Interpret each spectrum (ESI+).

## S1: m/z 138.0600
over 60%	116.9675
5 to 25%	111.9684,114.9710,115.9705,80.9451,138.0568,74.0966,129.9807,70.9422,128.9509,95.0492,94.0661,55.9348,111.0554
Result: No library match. No confident formula. Low-mass fragments fit 74.0966 C4H12N+. Retention 0.3 min.

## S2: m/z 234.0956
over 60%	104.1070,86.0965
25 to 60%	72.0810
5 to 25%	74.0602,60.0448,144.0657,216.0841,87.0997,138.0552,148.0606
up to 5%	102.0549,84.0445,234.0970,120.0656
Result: Tentative composition C9H16NO6+. The call may need more than this one scan. (p = 0.63). Retention 0.3 min.
Annotated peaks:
  60.0448: C2H6NO+
  72.0810: C4H10N+
  74.0602: C3H8NO+
  84.0445: C4H6NO+
  86.0965: C5H12N+
  102.0549: C4H8NO2+
  104.1070: C5H14NO+
  120.0656: C4H10NO3+
  138.0552: C7H8NO2+ (loss of C2H8O4)
  144.0657: C6H10NO3+ (loss of C3H6O3)
  148.0606: C5H10NO4+ (loss of C4H6O2)
  234.0970: precursor
Ranked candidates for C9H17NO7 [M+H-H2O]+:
  CC(NC(C=O)C(O)C(O)C(O)CO)C(=O)O 19%
  something else 81%

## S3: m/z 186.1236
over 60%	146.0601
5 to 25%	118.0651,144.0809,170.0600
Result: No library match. No confident formula. Retention 1.2 min.

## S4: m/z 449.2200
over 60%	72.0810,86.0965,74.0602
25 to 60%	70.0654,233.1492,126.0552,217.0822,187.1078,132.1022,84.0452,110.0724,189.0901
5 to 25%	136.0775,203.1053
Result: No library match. No confident formula. Low-mass fragments fit 86.0965 C5H12N+, 84.0452 C4H6NO+, 74.0602 C3H8NO+, 72.0810 C4H10N+, 70.0654 C4H8N+. Often a marker: 86.0965 (leucine or isoleucine immonium), 84.0452 (glutamate or glutamine fragment), 70.0654 (proline immonium); isomers are possible. Retention 1.3 min.

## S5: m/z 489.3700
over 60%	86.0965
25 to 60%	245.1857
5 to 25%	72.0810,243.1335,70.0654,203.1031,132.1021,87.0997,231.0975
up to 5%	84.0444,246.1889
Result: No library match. Formula candidates: C29H49N2O4+ (score 0.26, explains 85%). Low-mass fragments fit 86.0965 C5H12N+, 72.0810 C4H10N+, 70.0654 C4H8N+. Often a marker: 86.0965 (leucine or isoleucine immonium); isomers are possible. Retention 1.6 min.

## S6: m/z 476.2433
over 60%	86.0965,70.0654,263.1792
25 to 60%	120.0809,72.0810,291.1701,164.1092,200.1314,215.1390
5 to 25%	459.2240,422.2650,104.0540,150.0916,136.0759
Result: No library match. No confident formula. Low-mass fragments fit 120.0809 C8H10N+, 86.0965 C5H12N+, 72.0810 C4H10N+, 70.0654 C4H8N+. Often a marker: 120.0809 (phenylalanine immonium), 86.0965 (leucine or isoleucine immonium), 70.0654 (proline immonium); isomers are possible. Retention 2.5 min.

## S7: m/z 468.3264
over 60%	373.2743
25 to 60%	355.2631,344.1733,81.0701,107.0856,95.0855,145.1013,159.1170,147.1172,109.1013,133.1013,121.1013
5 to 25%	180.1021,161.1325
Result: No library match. No confident formula. Low-mass fragments fit 161.1325 C12H17+, 159.1170 C12H15+, 147.1172 C11H15+, 145.1013 C11H13+, 133.1013 C10H13+, 121.1013 C9H13+, 109.1013 C8H13+, 107.0856 C8H11+, 95.0855 C7H11+, 81.0701 C6H9+. Retention 3.9 min.

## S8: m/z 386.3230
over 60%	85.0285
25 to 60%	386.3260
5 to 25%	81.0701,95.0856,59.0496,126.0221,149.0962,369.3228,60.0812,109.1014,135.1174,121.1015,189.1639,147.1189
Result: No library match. No confident formula. Low-mass fragments fit 135.1174 C10H15+, 121.1015 C9H13+, 109.1014 C8H13+, 95.0856 C7H11+, 85.0285 C4H5O2+, 81.0701 C6H9+, 60.0812 C3H10N+, 59.0496 C3H7O+. Often a marker: 85.0285 (the acylcarnitine marker); isomers are possible. Retention 5.2 min.

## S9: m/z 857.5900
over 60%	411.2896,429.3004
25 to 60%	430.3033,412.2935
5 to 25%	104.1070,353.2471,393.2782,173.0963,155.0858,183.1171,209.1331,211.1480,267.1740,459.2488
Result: Tentative composition C54H81O8+. Another ion of the same compound would help confirm this. (p = 0.72). Retention 5.2 min.
Annotated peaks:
  155.0858: C12H11+
  173.0963: C12H13O+
  183.1171: C14H15+
  209.1331: C16H17+
  211.1480: C16H19+
  267.1740: C19H23O+
  353.2471: C24H33O2+
  393.2782: C27H37O2+
  411.2896: C27H39O3+
  429.3004: C27H41O4+

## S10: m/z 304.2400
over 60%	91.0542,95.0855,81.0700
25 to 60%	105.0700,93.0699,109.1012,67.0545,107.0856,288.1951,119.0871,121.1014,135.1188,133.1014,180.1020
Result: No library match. No confident formula. Low-mass fragments fit 133.1014 C10H13+, 121.1014 C9H13+, 109.1012 C8H13+, 107.0856 C8H11+, 105.0700 C8H9+, 95.0855 C7H11+, 93.0699 C7H9+, 91.0542 C7H7+, 81.0700 C6H9+, 67.0545 C5H7+. Often a marker: 91.0542 (benzyl or tropylium); isomers are possible. Retention 5.2 min.

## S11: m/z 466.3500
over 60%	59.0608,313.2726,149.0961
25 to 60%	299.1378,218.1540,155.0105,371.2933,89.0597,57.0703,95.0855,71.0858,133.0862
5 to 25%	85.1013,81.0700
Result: Tentative composition C27H48NO5+. (p = 0.70). Retention 5.5 min.
Annotated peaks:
  57.0703: C4H9+
  71.0858: C5H11+
  81.0700: C6H9+
  85.1013: C6H13+
  95.0855: C7H11+
  149.0961: C10H13O+
  218.1540: C14H20NO+
  313.2726: C19H37O3+
  371.2933: C25H39O2+ (loss of C2H9NO3)

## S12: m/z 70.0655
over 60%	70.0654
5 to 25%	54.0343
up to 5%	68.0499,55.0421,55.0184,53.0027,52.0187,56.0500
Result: Ion C4H8N+, likely [M+H]+ of C4H7N; structure open. (p = 0.99). Retention 7.5 min.
Annotated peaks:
  54.0343: C3H4N+ (loss of CH4)
  56.0500: C3H6N+ (loss of CH2)
  70.0654: precursor
Ranked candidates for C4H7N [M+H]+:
  1-Pyrroline, C1=NCCC1 15%
  2-methylcyclopropan-1-imine, CC1CC1=N 4%
  something else 81%

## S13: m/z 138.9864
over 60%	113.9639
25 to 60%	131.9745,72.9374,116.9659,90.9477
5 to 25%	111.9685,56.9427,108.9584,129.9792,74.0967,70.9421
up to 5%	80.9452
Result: Likely inorganic or metal-containing ion. (p = 0.80). Retention 8.4 min.

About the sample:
Species: Mus musculus
Instrument: Q Exactive
Run details: genotype: Ldlr knockout; time: age 15 weeks; method: RPLC positive mode Q Exactive; treatment: intermittent hypoxia and hypercapnia; health: obstructive sleep apnea model; medium: high-fat diet; material: feces
Dataset: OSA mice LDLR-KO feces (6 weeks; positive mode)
